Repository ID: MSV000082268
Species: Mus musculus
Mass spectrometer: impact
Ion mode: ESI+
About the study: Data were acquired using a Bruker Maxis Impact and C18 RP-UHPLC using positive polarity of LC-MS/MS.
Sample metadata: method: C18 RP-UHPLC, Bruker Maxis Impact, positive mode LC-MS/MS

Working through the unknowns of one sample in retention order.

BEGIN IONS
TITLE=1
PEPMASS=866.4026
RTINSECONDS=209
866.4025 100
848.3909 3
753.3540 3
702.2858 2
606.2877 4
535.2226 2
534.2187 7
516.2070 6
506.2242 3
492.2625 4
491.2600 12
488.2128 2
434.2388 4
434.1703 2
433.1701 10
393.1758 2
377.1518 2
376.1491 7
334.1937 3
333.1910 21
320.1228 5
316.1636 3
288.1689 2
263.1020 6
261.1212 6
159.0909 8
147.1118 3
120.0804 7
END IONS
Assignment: Tentative composition C41H56N9O12+. Confidence 0.64.
Annotated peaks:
  m/z 159.0909 C10H11N2+
  m/z 288.1689 C16H22N3O2+
  m/z 316.1636 C17H22N3O3+
  m/z 848.3909 C41H54N9O11+ (H2O lost)
  m/z 866.4025 precursor

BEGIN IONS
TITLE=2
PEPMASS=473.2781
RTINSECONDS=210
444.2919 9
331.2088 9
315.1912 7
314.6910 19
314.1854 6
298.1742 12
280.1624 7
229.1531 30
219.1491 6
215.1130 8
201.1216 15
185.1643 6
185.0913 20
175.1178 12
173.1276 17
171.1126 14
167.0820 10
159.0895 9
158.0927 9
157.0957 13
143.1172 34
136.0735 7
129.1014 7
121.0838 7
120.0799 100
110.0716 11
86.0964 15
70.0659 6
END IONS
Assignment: Likely formula C22H40N4O5S ([M+H]+, ion C22H41N4O5S+). This scan alone may not settle the call. Confidence 0.81.
Annotated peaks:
  m/z 86.0964 C5H12N+
  m/z 110.0716 C5H8N3+
  m/z 143.1172 C7H15N2O+
  m/z 157.0957 C7H13N2O2+
  m/z 158.0927 C6H12N3O2+
  m/z 171.1126 C8H15N2O2+
  m/z 173.1276 C8H17N2O2+
  m/z 175.1178 C6H15N4O2+
  m/z 185.0913 C8H13N2O3+
  m/z 185.1643 C10H21N2O+
  m/z 201.1216 C9H17N2O3+
  m/z 215.1130 C8H15N4O3+
  m/z 219.1491 C13H19N2O+
  m/z 229.1531 C11H21N2O3+
  m/z 298.1742 C14H24N3O4+
  m/z 315.1912 C15H27N2O5+

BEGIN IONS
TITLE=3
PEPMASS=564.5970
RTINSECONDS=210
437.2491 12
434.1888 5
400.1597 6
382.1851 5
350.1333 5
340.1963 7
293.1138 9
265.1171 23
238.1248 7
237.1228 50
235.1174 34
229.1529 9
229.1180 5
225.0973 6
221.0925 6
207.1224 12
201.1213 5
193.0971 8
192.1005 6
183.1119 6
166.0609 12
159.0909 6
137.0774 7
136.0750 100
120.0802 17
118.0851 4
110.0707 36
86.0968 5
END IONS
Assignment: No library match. No formula scored well. Small ions: 159.0909 C10H11N2+, 110.0707 C5H8N3+. Commonly read as 110.0707 (histidine immonium), though other structures fit.

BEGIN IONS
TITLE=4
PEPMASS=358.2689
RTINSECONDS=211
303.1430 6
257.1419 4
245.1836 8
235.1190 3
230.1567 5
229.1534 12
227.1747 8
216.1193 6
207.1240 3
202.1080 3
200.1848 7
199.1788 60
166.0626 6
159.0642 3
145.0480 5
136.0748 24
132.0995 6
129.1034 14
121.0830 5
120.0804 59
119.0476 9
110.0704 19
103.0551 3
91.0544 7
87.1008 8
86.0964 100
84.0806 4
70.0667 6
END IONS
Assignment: Tentatively Leu-Leu-Ile, CCC(C)C(NC(=O)C(CC(C)C)NC(=O)C(N)CC(C)C)C(=O)O or a related isomer (C18H35N3O4, [M+H]+). Confidence 0.51.
Annotated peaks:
  m/z 86.0964 C5H12N+
  m/z 91.0544 C7H7+
  m/z 110.0704 C5H8N3+
  m/z 136.0748 C8H10NO+
  m/z 199.1788 C11H23N2O+
  m/z 227.1747 C12H23N2O2+
  m/z 229.1534 C11H21N2O3+
Possible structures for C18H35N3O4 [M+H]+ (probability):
  0.13 Leu-leu-leu, CC(C)CC(N)C(=O)NC(CC(C)C)C(=O)NC(CC(C)C)C(=O)O
  0.04 Leu-Leu-Ile, CCC(C)C(NC(=O)C(CC(C)C)NC(=O)C(N)CC(C)C)C(=O)O
  0.03 Ile-Ile-Ile, CCC(C)C(N)C(=O)NC(C(=O)NC(C(=O)O)C(C)CC)C(C)CC
  0.80 not listed

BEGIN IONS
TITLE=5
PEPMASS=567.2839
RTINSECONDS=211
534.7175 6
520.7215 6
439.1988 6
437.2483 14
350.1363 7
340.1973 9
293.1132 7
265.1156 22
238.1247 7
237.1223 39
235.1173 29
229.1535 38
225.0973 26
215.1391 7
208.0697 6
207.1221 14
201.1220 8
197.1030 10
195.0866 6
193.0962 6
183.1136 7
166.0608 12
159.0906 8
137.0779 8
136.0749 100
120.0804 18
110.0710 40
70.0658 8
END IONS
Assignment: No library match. No formula scored well. Small ions: 159.0906 C10H11N2+.

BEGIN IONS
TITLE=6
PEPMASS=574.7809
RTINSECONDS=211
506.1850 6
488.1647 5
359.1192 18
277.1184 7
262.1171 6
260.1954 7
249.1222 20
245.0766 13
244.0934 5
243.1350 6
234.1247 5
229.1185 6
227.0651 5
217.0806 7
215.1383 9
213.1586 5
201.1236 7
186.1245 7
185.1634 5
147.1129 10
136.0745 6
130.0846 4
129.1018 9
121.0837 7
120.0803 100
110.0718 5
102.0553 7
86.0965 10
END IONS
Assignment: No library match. No formula scored well. Small ions: 102.0553 C4H8NO2+, 86.0965 C5H12N+.

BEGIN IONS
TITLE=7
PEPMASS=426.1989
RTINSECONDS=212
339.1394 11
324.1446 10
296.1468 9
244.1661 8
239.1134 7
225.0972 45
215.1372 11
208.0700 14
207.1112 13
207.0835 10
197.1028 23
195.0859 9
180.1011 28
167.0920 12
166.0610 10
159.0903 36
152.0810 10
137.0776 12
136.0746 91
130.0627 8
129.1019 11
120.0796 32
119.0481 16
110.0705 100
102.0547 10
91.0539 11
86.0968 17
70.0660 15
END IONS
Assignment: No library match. No formula scored well. Small ions: 159.0903 C10H11N2+, 152.0810 C7H10N3O+, 110.0705 C5H8N3+, 102.0547 C4H8NO2+, 91.0539 C7H7+, 86.0968 C5H12N+. Commonly read as 159.0903 (tryptophan immonium), 110.0705 (histidine immonium), 86.0968 (leucine or isoleucine immonium), though other structures fit.

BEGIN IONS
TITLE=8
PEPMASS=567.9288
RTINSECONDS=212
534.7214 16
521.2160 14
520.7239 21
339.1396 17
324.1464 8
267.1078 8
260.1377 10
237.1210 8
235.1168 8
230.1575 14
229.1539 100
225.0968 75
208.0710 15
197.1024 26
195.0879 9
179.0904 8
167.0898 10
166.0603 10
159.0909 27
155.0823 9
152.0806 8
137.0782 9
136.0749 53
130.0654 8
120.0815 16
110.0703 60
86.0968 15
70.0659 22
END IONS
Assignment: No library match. No formula scored well. Small ions: 159.0909 C10H11N2+, 152.0806 C7H10N3O+, 130.0654 C9H8N+, 110.0703 C5H8N3+, 86.0968 C5H12N+. Commonly read as 159.0909 (tryptophan immonium), 110.0703 (histidine immonium), though other structures fit.

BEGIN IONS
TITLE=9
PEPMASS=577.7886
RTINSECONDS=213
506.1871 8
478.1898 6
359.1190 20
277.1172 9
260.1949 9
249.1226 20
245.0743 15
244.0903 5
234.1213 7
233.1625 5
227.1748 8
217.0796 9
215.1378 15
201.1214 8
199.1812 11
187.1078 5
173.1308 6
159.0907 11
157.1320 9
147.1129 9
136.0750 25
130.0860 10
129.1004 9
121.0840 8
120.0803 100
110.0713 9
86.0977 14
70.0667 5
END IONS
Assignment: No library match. No formula scored well. Small ions: 159.0907 C10H11N2+, 130.0860 C6H12NO2+.

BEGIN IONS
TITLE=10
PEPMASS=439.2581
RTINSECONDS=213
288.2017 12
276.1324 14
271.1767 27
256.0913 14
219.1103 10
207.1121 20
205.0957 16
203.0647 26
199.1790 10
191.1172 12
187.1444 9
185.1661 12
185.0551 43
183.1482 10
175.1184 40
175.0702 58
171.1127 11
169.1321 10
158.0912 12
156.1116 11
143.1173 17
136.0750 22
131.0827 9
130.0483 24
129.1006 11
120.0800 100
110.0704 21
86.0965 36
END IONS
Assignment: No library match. No formula scored well. Small ions: 158.0912 C6H12N3O2+, 143.1173 C7H15N2O+, 110.0704 C5H8N3+, 86.0965 C5H12N+. Commonly read as 110.0704 (histidine immonium), 86.0965 (leucine or isoleucine immonium), though other structures fit.

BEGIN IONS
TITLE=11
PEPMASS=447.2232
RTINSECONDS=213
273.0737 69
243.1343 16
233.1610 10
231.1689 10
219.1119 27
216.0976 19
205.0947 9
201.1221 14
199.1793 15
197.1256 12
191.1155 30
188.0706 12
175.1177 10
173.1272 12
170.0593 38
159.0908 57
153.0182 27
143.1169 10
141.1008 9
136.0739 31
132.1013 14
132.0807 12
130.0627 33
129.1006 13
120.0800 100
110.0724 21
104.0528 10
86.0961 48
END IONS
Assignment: Tentatively CC(C)CC(N)C(=O)NC(CCC(=O)O)C(=O)NC(Cc1c[nH]c2ccccc12)C(=O)O or a related isomer (C22H30N4O6, [M+H]+). This scan alone may not settle the call. Confidence 0.51.
Annotated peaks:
  m/z 86.0961 C5H12N+
  m/z 132.0807 C9H10N+
  m/z 132.1013 C6H14NO2+
  m/z 136.0739 C6H8N4+•
  m/z 141.1008 C7H13N2O+
  m/z 143.1169 C7H15N2O+
  m/z 153.0182 C7H5O4+
  m/z 159.0908 C10H11N2+
  m/z 170.0593 C11H8NO+
  m/z 173.1272 C8H17N2O2+
  m/z 175.1177 C6H15N4O2+
  m/z 188.0706 C11H10NO2+
  m/z 199.1793 C11H23N2O+
  m/z 201.1221 C9H17N2O3+
  m/z 216.0976 C8H14N3O4+
  m/z 219.1119 C12H15N2O2+
  m/z 231.1689 C11H23N2O3+
  m/z 273.0737 C15H13O5+

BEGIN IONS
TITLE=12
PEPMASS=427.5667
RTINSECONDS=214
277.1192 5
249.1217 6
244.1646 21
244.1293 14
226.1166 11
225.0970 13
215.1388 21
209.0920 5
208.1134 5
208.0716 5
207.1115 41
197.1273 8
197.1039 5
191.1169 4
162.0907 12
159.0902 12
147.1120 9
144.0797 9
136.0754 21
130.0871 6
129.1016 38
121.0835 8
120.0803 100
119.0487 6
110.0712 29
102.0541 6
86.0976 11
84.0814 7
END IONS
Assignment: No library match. No formula scored well. Small ions: 144.0797 C10H10N+, 136.0754 C8H10NO+, 102.0541 C4H8NO2+. Commonly read as 136.0754 (tyrosine immonium), though other structures fit.

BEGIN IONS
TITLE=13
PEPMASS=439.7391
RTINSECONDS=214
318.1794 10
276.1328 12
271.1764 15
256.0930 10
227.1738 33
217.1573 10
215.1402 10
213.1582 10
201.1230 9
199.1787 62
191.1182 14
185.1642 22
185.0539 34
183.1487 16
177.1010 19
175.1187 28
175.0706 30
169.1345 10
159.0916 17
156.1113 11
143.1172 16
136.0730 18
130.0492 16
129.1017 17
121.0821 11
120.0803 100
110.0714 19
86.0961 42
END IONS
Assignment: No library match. No formula scored well. Small ions: 159.0916 C10H11N2+, 130.0492 C5H8NO3+, 86.0961 C5H12N+. Commonly read as 159.0916 (tryptophan immonium), 86.0961 (leucine or isoleucine immonium), though other structures fit.

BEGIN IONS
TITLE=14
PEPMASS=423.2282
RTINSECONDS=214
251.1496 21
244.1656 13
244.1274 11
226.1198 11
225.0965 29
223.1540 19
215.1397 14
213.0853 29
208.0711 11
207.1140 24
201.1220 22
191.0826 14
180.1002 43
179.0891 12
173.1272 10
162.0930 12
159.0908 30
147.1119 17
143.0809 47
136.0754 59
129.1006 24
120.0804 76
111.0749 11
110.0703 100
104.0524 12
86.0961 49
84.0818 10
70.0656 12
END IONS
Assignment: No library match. No formula scored well. Small ions: 159.0908 C10H11N2+, 143.0809 C6H11N2O2+, 136.0754 C8H10NO+, 110.0703 C5H8N3+, 86.0961 C5H12N+, 70.0656 C4H8N+. Commonly read as 159.0908 (tryptophan immonium), 136.0754 (tyrosine immonium), 110.0703 (histidine immonium), though other structures fit.

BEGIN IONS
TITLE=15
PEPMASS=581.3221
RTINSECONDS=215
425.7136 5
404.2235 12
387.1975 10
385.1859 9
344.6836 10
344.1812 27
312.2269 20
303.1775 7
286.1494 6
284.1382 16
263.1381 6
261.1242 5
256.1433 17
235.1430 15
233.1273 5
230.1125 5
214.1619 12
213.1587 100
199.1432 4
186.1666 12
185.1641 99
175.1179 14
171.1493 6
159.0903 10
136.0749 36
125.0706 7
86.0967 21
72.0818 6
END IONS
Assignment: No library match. No formula scored well. Small ions: 171.1493 C9H19N2O+, 159.0903 C10H11N2+, 125.0706 C6H9N2O+, 86.0967 C5H12N+. Commonly read as 86.0967 (leucine or isoleucine immonium), though other structures fit.

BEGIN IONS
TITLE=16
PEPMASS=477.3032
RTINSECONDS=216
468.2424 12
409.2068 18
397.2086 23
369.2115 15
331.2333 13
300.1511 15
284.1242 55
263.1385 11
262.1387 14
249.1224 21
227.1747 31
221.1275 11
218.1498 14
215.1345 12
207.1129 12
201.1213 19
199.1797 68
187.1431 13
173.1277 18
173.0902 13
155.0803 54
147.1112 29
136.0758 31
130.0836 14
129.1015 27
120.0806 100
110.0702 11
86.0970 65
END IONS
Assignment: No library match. No formula scored well. Small ions: 136.0758 C8H10NO+, 110.0702 C5H8N3+. Commonly read as 136.0758 (tyrosine immonium), though other structures fit.

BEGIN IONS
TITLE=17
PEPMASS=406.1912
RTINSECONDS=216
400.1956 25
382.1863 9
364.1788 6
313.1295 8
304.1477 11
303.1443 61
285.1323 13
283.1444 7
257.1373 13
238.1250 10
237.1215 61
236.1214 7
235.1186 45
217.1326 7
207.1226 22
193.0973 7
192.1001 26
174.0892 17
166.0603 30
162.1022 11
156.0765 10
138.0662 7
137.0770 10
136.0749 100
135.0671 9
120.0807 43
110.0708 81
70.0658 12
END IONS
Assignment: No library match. No formula scored well. Small ions: 110.0708 C5H8N3+. Commonly read as 110.0708 (histidine immonium), though other structures fit.

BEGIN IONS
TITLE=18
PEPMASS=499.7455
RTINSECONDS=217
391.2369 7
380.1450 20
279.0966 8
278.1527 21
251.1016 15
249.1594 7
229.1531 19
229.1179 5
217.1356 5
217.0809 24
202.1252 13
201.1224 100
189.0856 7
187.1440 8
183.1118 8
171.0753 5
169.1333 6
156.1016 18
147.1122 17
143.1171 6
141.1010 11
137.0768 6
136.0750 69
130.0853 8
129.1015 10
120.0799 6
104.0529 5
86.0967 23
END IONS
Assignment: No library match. No formula scored well. Small ions: 169.1333 C9H17N2O+, 156.1016 C8H14NO2+, 86.0967 C5H12N+. Commonly read as 86.0967 (leucine or isoleucine immonium), though other structures fit.

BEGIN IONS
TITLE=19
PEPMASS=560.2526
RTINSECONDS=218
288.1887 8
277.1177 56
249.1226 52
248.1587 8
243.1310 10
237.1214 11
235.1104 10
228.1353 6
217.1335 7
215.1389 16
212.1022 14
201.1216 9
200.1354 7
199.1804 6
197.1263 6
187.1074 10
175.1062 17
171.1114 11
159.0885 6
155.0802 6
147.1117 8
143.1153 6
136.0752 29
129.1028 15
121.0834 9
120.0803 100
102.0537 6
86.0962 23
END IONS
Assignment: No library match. No formula scored well. Small ions: 136.0752 C8H10NO+, 102.0537 C4H8NO2+, 86.0962 C5H12N+. Commonly read as 136.0752 (tyrosine immonium), 86.0962 (leucine or isoleucine immonium), though other structures fit.
